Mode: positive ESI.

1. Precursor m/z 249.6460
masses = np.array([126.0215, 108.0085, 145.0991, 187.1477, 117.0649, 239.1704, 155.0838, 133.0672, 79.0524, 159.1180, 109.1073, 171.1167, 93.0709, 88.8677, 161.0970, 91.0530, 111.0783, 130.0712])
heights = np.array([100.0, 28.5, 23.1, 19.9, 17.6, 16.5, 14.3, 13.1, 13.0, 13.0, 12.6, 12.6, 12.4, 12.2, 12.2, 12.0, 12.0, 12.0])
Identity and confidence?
Unassigned. Retention time: 4.4 min.

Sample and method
Organism or sample type: Mus musculus
Acquired on: maXis
Sex: female
Method: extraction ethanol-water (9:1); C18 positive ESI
Genotype: specific pathogen free
Health: healthy
Extract: ethanol-water (9:1)
Project: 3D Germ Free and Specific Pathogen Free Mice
